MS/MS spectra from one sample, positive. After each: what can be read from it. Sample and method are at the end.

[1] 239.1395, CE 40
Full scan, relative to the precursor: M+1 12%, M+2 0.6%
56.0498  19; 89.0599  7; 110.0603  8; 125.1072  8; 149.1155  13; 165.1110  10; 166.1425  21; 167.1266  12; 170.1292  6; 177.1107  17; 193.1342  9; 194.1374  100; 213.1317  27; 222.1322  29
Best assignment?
Tentative composition C12H19N2O3+. Another ion of the same compound would help confirm this. Much of the strong signal is not assigned to this ion. RT 1355 s.

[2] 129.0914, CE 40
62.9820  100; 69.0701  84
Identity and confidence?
The ion is C7H13O2+. The spectrum may be mixed. RT 1355 s.

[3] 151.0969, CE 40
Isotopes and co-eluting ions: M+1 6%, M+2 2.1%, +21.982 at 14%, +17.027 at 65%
67.0550  3; 89.0599  100 "C4H9O2+ (C2H6O2 lost)"; 93.0702  6; 95.0859  4; 107.0858  3; 109.0653  4; 123.0918  4
What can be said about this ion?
[M+H]+ of C6H14O4; a weak lead is Triethylene glycol, OCCOCCOCCO or something close to it. RT 1356 s.
Ranked candidates for C6H14O4 [M+H]+: 45% Triethylene glycol, OCCOCCOCCO | 55% not listed

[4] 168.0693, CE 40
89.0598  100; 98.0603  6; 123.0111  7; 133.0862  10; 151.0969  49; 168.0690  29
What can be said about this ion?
Fragments with one fitting formula: 89.0598 C4H9O2+. Commonly read as 89.0598 (polyethylene glycol unit), though other structures fit. The spectrum may be mixed. RT 1356 s.

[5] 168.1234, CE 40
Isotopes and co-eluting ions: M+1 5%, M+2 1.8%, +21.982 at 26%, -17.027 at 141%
89.0599  100 "C4H9O2+ (C2H9NO2 lost)"; 98.0603  7; 107.0703  4 "C4H11O3+ (C2H7NO lost)"; 123.0113  7; 133.0863  8 "C6H13O3+ (H2O + NH3 lost)"; 151.0968  53 "C6H15O4+ (NH3 lost)"
Which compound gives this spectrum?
[M+NH4]+ of C6H14O4; a weak lead is Triethylene glycol, OCCOCCOCCO or something close to it. RT 1357 s.
Ranked candidates for C6H14O4 [M+NH4]+: 49% Triethylene glycol, OCCOCCOCCO | 51% not listed

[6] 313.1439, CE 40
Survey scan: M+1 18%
56.0498  3; 91.0544  100 "C7H7+"; 105.0450  4; 148.1127  3; 149.0236  39 "C8H5O3+"; 165.1391  4; 193.1341  15; 295.1654  3
What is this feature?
Tentative composition C19H21O4+. Another ion of the same compound would help confirm this. RT 1357 s.

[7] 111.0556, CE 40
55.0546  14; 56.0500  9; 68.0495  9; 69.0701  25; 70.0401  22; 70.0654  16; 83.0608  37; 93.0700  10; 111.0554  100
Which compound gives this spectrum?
Likely formula C5H6N2O ([M+H]+, ion C5H7N2O+). The spectrum may be mixed. RT 1357 s.

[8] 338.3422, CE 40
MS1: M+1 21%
55.0546  17 "C4H7+"; 57.0702  20 "C4H9+"; 69.0701  31 "C5H9+"; 71.0858  13 "C5H11+"; 81.0700  15 "C6H9+"; 83.0857  29 "C6H11+"; 95.0857  14 "C7H11+"; 97.1014  25 "C7H13+"; 109.1014  10 "C8H13+"; 111.1170  10 "C8H15+"; 121.1017  9 "C9H13+"; 303.3050  15 "C22H39+ (H2O + NH3 lost)"; 321.3160  23 "C22H41O+ (NH3 lost)"; 338.3422  100 "C22H44NO+ precursor"
What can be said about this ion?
Likely formula C22H43NO ([M+H]+, ion C22H44NO+). Likely class: Fatty Acyls. RT 1358 s.

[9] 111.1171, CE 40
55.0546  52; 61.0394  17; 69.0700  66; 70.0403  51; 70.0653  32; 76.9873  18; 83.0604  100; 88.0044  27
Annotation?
Mass differences fit C3H6 to 69.0700, C4H8 to 55.0546. Fragments with one fitting formula: 69.0700 C5H9+, 55.0546 C4H7+. The spectrum may be mixed. RT 1358 s.

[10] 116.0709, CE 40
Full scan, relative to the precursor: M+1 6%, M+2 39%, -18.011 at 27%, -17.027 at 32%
70.0654  82 "C4H8N+ (CH2O2 lost)"; 72.0812  44 "C4H10N+ (CO2 lost)"; 74.9375  40; 75.8966  24; 85.0285  57 "C4H5O2+ (CH5N lost)"; 116.0710  100 "C5H10NO2+ precursor"
Identity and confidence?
Likely formula C5H9NO2 ([M+H]+, ion C5H10NO2+). RT 1358 s.
Ranked candidates for C5H9NO2 [M+H]+: 31% Proline, O=C(O)C1CCCN1 | 4% Allylglycine, C=CCC(N)C(=O)O | 65% not listed

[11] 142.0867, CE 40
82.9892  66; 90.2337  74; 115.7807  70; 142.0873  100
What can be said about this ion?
Tentative composition C7H12NO2+. Another ion of the same compound would help confirm this. Much of the strong signal is not assigned to this ion. The spectrum may be mixed. RT 1358 s.

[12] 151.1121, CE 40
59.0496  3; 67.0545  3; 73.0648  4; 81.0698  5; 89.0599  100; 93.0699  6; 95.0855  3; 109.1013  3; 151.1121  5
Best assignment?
The ion is C10H15O+. Much of the strong signal is not assigned to this ion. The spectrum may be mixed. RT 1358 s.

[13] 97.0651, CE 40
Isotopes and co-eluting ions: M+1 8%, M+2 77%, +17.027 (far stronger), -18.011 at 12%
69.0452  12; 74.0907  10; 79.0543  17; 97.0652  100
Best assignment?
Likely formula C6H8O ([M+H]+, ion C6H9O+). RT 1360 s.

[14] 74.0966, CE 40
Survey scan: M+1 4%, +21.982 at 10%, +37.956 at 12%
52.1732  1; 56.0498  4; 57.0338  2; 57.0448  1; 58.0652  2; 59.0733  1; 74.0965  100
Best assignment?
Tentative composition C4H12N+. May be an in-source fragment. RT 1360 s.

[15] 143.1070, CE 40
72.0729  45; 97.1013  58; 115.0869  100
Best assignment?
Likely formula C8H14O2 ([M+H]+, ion C8H15O2+). The spectrum may be mixed. RT 1361 s.

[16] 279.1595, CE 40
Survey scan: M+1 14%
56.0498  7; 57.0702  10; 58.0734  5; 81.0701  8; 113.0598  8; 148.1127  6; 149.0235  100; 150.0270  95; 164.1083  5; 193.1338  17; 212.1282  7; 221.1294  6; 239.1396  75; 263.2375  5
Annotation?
Likely formula C16H22O4 ([M+H]+, ion C16H23O4+). Much of the strong signal is not assigned to this ion. RT 1362 s.

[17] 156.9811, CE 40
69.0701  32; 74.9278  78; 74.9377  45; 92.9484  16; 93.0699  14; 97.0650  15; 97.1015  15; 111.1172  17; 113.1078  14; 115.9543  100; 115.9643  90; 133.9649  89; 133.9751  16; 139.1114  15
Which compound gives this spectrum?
Unknown. The spectrum may be mixed. RT 1363 s.

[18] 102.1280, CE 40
58.0656  12 "C3H8N+ (C3H8 lost)"; 59.0608  7; 60.0812  4 "C3H10N+ (C3H6 lost)"; 74.0604  17; 74.0650  3; 74.0969  15 "C4H12N+ (C2H4 lost)"; 98.9197  3; 102.1280  100 "C6H16N+ precursor"
What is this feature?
The ion is C6H16N+. The spectrum may be mixed. RT 1364 s.

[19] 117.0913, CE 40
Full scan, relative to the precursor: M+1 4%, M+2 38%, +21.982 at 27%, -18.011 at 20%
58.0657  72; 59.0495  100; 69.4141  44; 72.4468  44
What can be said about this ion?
The ion is C6H13O2+. A better scan would help confirm this. RT 1364 s.

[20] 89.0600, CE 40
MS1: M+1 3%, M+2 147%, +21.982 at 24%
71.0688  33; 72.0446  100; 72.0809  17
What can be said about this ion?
Tentative composition C4H9O2+. May be an in-source fragment. RT 1365 s.

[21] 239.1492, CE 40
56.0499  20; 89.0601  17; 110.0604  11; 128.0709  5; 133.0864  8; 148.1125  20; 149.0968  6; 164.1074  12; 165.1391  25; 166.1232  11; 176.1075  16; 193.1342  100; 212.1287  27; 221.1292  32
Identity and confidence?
Fragments with one fitting formula: 166.1232 C10H16NO+, 165.1391 C10H17N2+, 164.1074 C10H14NO+, 133.0864 C6H13O3+, 110.0604 C6H8NO+, 89.0601 C4H9O2+, 56.0499 C3H6N+. Commonly read as 89.0601 (polyethylene glycol unit), though other structures fit. The spectrum may be mixed. RT 1366 s.

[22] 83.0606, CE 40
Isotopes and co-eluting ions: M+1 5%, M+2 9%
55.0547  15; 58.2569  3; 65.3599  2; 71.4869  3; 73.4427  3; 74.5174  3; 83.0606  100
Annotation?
The ion is C4H7N2+. A better scan would help confirm this. RT 1367 s.

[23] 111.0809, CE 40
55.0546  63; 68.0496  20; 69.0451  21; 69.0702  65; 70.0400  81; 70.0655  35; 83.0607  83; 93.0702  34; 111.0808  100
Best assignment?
Mass differences fit H2O to 93.0702, C2H2O to 69.0702. Fragments with one fitting formula: 93.0702 C7H9+, 83.0607 C4H7N2+, 70.0655 C4H8N+, 70.0400 C2H4N3+, 69.0702 C5H9+, 69.0451 C3H5N2+, 68.0496 C4H6N+, 55.0546 C4H7+. Commonly read as 70.0655 (proline immonium), though other structures fit. The spectrum may be mixed. RT 1367 s.

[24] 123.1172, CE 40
50.9460  24; 72.0717  27; 80.0493  28; 81.0701  100 "C6H9+ (C3H6 lost)"; 81.9789  24; 95.0860  27 "C7H11+ (C2H4 lost)"; 123.1167  61 "C9H15+ precursor"
What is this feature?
The ion is C9H15+. A better scan would help confirm this. The spectrum may be mixed. RT 1368 s.

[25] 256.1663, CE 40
57.0703  7 "C4H9+"; 74.0781  5; 89.0600  60; 105.0338  8 "C7H5O+"; 116.1447  7; 133.0863  38; 151.0980  5; 151.1894  5; 165.1393  16 "C10H17N2+ (C2H5NO3 lost)"; 167.1984  5; 167.9069  5; 177.1128  9; 193.1340  56 "C11H17N2O+ (CH5NO2 lost)"; 239.1452  100
Best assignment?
Tentative composition C12H22N3O3+. Another ion of the same compound would help confirm this. The spectrum may be mixed. RT 1369 s.

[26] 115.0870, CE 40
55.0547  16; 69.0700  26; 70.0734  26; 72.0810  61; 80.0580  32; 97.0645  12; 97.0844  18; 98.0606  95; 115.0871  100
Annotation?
Mass differences fit NH3 to 98.0606, HNCO to 72.0810. Fragments with one fitting formula: 98.0606 C5H8NO+, 72.0810 C4H10N+, 69.0700 C5H9+, 55.0547 C4H7+. The spectrum may be mixed. RT 1370 s.

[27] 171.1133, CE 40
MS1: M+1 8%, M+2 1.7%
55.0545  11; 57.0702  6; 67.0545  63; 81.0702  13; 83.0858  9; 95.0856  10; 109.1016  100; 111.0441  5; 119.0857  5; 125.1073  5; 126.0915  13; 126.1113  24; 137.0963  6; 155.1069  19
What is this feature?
The ion is C8H15N2O2+. RT 1370 s.

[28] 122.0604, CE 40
56.0499  10 "C3H6N+ (C4H2O lost)"; 57.0337  6 "C3H5O+ (C4H3N lost)"; 93.0572  7 "C6H7N+•"; 94.0659  7 "C6H8N+ (CO lost)"; 95.0492  19 "C6H7O+ (HCN lost)"; 104.0496  7 "C7H6N+ (H2O lost)"; 104.0706  29; 107.0732  7; 122.0604  100 "C7H8NO+ precursor"
Annotation?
Likely formula C7H7NO ([M+H]+, ion C7H8NO+). The spectrum may be mixed. RT 1370 s.
Ranked candidates: 20% Benzamide, NC(=O)c1ccccc1 as [M+H]+ | 6% 4-[amino(hydroxy)methyl]phenol, NC(O)c1ccc(O)cc1 as [M+H-H2O]+ | 74% not listed

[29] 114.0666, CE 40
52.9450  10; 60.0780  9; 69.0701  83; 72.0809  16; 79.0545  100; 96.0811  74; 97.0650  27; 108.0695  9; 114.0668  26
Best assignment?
The ion is C4H8N3O+. A better scan would help confirm this. The spectrum may be mixed. RT 1370 s.

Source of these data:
Instrument: Thermo Q Exactive HF-X Orbitrap
Run details: method: positive ion data-dependent MS/MS; run type: pooled QC; chromatography: HILIC; SeQuant ZIC- pHILIC (150 x 2.1mm,5um); material: Blood (serum)
Title: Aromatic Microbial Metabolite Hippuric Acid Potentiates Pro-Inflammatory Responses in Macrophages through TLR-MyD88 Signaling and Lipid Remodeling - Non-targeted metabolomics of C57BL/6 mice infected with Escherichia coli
